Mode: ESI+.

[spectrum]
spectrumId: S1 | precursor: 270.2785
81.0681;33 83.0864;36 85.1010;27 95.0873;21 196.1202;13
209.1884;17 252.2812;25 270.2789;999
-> Best ion formula, uncertain: C17H36NO+. A better scan would help confirm this. Eluted at 8.1 min.

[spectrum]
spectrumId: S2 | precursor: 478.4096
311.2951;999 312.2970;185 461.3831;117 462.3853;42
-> Composition C26H56NO6+; not identified further. Some main peaks are unassigned, so the spectrum may be mixed. Eluted at 8.2 min.

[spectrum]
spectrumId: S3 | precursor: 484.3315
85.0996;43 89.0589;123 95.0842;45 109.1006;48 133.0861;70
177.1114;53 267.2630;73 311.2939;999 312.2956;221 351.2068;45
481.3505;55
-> By mass alone: 89.0589 C4H9O2+. Eluted at 7.9 min.

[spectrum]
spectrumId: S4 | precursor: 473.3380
89.0596;179 133.0854;177 171.1408;40 177.1127;114 311.2946;999 [C20H39O2+]
312.2977;224 313.2979;42
-> Best ion formula, uncertain: C28H45N2O4+. A better scan would help confirm this. Confidence 0.83. Eluted at 8.0 min.

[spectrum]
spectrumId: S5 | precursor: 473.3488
125.0269;42 190.9937;42 283.2632;999 [C18H35O2+] 284.2666;144 470.3130;286
471.3207;315 473.3471;174 [precursor]
-> Best ion formula, uncertain: C26H49O7+. A better scan would help confirm this. Confidence 0.75. Eluted at 7.6 min.

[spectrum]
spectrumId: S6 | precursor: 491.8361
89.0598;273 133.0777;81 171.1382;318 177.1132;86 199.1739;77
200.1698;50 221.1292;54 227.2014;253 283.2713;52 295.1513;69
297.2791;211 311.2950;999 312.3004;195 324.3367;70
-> By mass alone: 171.1382 C10H19O2+, 89.0598 C4H9O2+. Eluted at 7.9 min.

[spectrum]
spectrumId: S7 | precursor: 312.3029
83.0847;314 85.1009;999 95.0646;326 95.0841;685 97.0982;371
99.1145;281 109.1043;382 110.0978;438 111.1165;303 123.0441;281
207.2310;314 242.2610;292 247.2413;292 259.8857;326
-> By mass alone: 111.1165 C8H15+, 85.1009 C6H13+, 83.0847 C6H11+. Eluted at 8.1 min.

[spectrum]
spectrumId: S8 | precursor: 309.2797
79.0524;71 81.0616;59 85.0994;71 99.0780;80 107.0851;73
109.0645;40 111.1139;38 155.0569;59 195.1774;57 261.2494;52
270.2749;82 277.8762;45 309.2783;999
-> Best ion formula, uncertain: C20H37O2+. Eluted at 7.7 min.

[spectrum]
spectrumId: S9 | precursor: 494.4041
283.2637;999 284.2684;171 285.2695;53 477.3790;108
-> Composition C26H56NO7+; not identified further. Some main peaks are unassigned, so the spectrum may be mixed. Eluted at 7.6 min.

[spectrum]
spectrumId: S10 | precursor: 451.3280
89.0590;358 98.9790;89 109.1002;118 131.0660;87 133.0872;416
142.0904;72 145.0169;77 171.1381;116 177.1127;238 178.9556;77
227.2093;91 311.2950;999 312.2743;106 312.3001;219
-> By mass alone: 171.1381 C10H19O2+, 109.1002 C8H13+, 89.0590 C4H9O2+. Eluted at 8.0 min.

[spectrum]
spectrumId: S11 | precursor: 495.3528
89.0591;182 133.0851;272 171.1373;44 [C10H19O2+] 177.1112;118 311.2951;999 [C20H39O2+]
312.2984;243
-> Best ion formula, uncertain: C24H52N2O6P+. A better scan would help confirm this. Confidence 0.69. Eluted at 7.9 min.

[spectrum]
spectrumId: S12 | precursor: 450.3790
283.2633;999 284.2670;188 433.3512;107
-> Composition C24H52NO6+; not identified further. Some main peaks are unassigned, so the spectrum may be mixed. Eluted at 7.6 min.

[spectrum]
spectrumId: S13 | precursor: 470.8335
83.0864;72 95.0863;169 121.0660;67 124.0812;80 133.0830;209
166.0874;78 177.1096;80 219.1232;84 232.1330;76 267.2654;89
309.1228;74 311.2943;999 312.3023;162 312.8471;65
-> By mass alone: 95.0863 C7H11+. Eluted at 8.0 min.

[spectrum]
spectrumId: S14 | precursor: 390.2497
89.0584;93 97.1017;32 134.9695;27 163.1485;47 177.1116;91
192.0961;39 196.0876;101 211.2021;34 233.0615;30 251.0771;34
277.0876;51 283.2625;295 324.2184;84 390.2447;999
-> By mass alone: 163.1485 C12H19+, 97.1017 C7H13+. Eluted at 7.5 min.

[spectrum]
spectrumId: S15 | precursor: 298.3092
112.1159;41 158.1552;51 256.2631;999 [C16H34NO+ (C3H6 lost)] 257.2648;116 296.2955;77
298.3107;732 [precursor]
-> Likely formula C19H39NO ([M+H]+, ion C19H40NO+). A better scan would help confirm this. Confidence 0.84. Eluted at 7.9 min.
Chance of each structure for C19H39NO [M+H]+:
Hexadecanoic acid propylamide, CCCCCCCCCCCCCCCC(=O)NCCC: 0.24
Palmitoylisopropylamide, CCCCCCCCCCCCCCCC(=O)NC(C)C: 0.05
other: 0.71

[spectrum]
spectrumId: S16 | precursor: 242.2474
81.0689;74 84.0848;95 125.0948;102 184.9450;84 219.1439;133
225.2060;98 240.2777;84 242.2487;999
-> Composition C15H32NO+; not identified further. A better scan would help confirm this. Eluted at 7.6 min.

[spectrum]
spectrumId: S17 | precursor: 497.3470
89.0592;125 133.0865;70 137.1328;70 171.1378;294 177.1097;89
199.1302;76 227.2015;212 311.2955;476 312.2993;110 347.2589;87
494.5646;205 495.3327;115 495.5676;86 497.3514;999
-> By mass alone: 137.1328 C10H17+, 89.0592 C4H9O2+. Eluted at 7.9 min.

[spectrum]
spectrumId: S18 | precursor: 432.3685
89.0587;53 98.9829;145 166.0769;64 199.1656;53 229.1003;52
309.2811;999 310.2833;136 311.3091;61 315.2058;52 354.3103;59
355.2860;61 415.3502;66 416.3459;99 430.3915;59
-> Composition C24H50NO5+; not identified further. Some main peaks are unassigned, so the spectrum may be mixed. Eluted at 7.8 min.

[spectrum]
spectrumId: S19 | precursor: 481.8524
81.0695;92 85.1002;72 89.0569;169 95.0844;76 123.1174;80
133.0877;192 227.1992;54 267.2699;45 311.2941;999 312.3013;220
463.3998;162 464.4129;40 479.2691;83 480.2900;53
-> By mass alone: 123.1174 C9H15+, 85.1002 C6H13+, 81.0695 C6H9+. Eluted at 7.9 min.

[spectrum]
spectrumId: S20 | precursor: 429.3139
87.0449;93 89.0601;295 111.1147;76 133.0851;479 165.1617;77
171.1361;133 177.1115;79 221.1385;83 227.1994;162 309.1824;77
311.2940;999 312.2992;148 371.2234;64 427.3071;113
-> By mass alone: 89.0601 C4H9O2+, 87.0449 C4H7O2+. Eluted at 8.0 min.

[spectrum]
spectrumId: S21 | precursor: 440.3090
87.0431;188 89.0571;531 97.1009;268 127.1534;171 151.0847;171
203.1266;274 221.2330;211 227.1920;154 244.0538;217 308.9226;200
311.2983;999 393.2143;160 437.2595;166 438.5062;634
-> By mass alone: 97.1009 C7H13+, 87.0431 C4H7O2+. Eluted at 8.0 min.

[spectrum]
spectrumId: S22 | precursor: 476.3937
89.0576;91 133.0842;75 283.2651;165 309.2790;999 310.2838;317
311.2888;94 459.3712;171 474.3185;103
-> Best ion formula, uncertain: C26H54NO6+. A better scan would help confirm this. Some main peaks are unassigned, so the spectrum may be mixed. Eluted at 7.7 min.

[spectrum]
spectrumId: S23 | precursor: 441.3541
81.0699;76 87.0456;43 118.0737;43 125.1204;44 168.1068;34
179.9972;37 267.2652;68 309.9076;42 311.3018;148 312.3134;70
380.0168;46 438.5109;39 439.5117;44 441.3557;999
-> Best ion formula, uncertain: C26H49O5+. A better scan would help confirm this. Eluted at 8.0 min.

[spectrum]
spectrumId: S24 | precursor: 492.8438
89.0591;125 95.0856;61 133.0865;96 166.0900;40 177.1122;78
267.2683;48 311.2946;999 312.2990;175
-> By mass alone: 95.0856 C7H11+, 89.0591 C4H9O2+. Eluted at 7.9 min.

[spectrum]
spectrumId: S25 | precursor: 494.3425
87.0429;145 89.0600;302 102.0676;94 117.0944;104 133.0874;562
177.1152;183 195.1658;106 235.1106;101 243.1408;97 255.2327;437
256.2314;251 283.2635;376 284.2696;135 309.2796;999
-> By mass alone: 89.0600 C4H9O2+, 87.0429 C4H7O2+. Eluted at 7.5 min.

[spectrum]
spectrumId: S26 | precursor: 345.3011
83.0846;71 [C6H11+] 85.1020;74 [C6H13+] 89.0584;116 109.0980;77 123.1112;77
124.0806;61 139.1472;80 [C10H19+] 175.0632;74 189.0904;112 240.2474;80
283.2630;999 [C18H35O2+ (C2H6O2 lost)] 284.2652;177 284.7198;67 325.3268;77
-> Best ion formula, uncertain: C20H41O4+. Confidence 0.55. Eluted at 7.7 min.
Chance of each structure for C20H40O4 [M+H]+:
2-(2-hydroxyethoxy)ethyl hexadecanoate, CCCCCCCCCCCCCCCC(=O)OCCOCCO: 0.38
14-(1-hydroxyethoxy)-3,3,14-trimethylpentadecanoic acid, CC(O)OC(C)(C)CCCCCCCCCCC(C)(C)CC(=O)O: 0.03
other: 0.59

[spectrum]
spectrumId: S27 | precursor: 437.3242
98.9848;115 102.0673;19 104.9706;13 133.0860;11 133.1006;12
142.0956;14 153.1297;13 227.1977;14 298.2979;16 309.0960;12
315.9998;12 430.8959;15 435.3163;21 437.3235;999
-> [M+Na]+ of C24H46O5; a weak lead is 2-[2-(2-hydroxyethoxy)ethoxy]ethyl (Z)-octadec-9-enoate, CCCCCCCCC=CCCCCCCCC(=O)OCCOCCOCCO or something close to it. This ion alone may not settle the call. Confidence 0.51. Eluted at 7.8 min.

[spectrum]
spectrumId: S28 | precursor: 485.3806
95.0847;45 [C7H11+] 133.0874;30 144.0815;47 188.1013;49 222.0732;23
252.2921;23 267.2690;33 [C18H35O+] 311.2462;36 311.2953;517 [C20H39O2+] 312.2976;105
313.2689;24 482.3537;26 483.3212;31 485.3806;999 [precursor]
-> Best ion formula, uncertain: C28H53O6+. A better scan would help confirm this. Confidence 0.74. Eluted at 8.0 min.
Chance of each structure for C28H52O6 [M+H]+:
C=C(C)C(=O)OCCOCCOCCOC(=O)CCCCCCCCCCCCCCCCC: 0.17
other: 0.83

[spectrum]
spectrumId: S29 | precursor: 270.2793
85.1011;67 [C6H13+] 88.0761;26 [C4H10NO+] 99.1181;28 102.0903;25 [C5H12NO+] 113.1279;17
212.2009;25 [C13H26NO+ (C4H10 lost)] 223.1365;28 251.1953;25 270.2775;999 [precursor]
-> Likely formula C17H35NO ([M+H]+, ion C17H36NO+). Confidence 0.83. Eluted at 7.6 min.
Chance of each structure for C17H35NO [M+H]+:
Capsi-amide, CC(=O)NCCCCCCCCCCCCC(C)C: 0.39
4-tridecylmorpholine, CCCCCCCCCCCCCN1CCOCC1: 0.05
4-(4-butyl-4-methyloctyl)morpholine, CCCCC(C)(CCCC)CCCN1CCOCC1: 0.05
other: 0.51

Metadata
Sample origin: Homo sapiens
Instrument: maXis
Study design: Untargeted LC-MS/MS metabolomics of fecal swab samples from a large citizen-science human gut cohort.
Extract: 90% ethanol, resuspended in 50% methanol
Clinical group: healthy
Material: feces
Title: AmericanGut3K dataset
Repository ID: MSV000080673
